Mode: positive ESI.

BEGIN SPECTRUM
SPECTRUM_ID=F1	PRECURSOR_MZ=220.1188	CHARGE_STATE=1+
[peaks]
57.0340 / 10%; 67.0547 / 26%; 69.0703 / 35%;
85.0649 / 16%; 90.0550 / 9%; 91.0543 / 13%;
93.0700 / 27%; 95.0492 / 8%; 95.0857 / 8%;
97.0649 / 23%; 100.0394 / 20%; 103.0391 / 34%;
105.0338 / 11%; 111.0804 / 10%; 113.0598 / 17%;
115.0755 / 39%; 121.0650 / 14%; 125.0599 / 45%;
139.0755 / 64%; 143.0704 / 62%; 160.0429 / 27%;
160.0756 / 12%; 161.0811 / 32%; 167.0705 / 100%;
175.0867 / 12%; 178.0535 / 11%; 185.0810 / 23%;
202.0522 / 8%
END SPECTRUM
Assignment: Tentative composition C9H18NO5+. Eluted at 73 s.
Peak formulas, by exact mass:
- m/z 57.0340 C3H5O+
- m/z 67.0547 C5H7+
- m/z 69.0703 C5H9+
- m/z 85.0649 C5H9O+
- m/z 91.0543 C7H7+
- m/z 93.0700 C7H9+
- m/z 95.0492 C6H7O+
- m/z 95.0857 C7H11+
- m/z 97.0649 C6H9O+
- m/z 103.0391 C4H7O3+
- m/z 105.0338 C7H5O+
- m/z 111.0804 C7H11O+
- m/z 113.0598 C6H9O2+
- m/z 115.0755 C6H11O2+
- m/z 121.0650 C8H9O+
- m/z 125.0599 C7H9O2+
- m/z 139.0755 C8H11O2+
- m/z 143.0704 C7H11O3+
- m/z 161.0811 C7H13O4+
- m/z 167.0705 C9H11O3+
- m/z 185.0810 C9H13O4+

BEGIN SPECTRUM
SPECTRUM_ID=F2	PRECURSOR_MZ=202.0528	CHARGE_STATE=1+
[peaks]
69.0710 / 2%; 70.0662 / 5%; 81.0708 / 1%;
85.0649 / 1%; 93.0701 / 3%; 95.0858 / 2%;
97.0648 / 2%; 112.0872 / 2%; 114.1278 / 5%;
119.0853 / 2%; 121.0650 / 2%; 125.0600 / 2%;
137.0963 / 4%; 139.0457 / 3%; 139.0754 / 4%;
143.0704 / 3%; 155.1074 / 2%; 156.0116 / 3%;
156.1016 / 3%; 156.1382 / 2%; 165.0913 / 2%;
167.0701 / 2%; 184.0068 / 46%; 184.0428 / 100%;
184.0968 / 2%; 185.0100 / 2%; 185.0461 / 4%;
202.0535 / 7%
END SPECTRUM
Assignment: Tentative composition C8H12NO3S+. This scan alone may not settle the call. Eluted at 74 s.
Peak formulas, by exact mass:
- m/z 184.0428 C8H10NO2S+
- m/z 202.0535 C8H12NO3S+ precursor

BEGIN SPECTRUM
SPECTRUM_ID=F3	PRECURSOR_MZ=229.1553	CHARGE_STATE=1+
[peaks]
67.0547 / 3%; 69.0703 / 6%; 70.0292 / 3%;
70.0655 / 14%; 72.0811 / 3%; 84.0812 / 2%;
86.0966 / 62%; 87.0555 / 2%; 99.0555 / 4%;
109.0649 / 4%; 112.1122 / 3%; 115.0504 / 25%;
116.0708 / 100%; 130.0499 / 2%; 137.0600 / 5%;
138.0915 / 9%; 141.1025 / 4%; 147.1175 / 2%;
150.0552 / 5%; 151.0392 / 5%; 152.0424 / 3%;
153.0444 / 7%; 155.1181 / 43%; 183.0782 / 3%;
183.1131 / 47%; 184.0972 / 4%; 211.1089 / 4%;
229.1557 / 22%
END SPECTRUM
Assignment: Ion C11H21N2O3+, likely [M+H]+ of C11H20N2O3; structure open. Likely class: Carboxylic acids and derivatives. Eluted at 75 s.
Peak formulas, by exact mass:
- m/z 69.0703 C5H9+
- m/z 70.0655 C4H8N+
- m/z 86.0966 C5H12N+
- m/z 99.0555 C4H7N2O+
- m/z 115.0504 C4H7N2O2+
- m/z 116.0708 C5H10NO2+
- m/z 137.0600 C8H9O2+
- m/z 138.0915 C8H12NO+
- m/z 141.1025 C7H13N2O+
- m/z 155.1181 C8H15N2O+
- m/z 183.1131 C9H15N2O2+
- m/z 229.1557 C11H21N2O3+ precursor

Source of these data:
Organism or sample type: Homo sapiens
Acquired on: Q Exactive
Extract: methanol
Material: urine
Clinical group: healthy
Method: C18 positive ESI, Q Exactive
Study: Amerindians UrbanizationGradient
Keywords: feces, urine, skin, urban
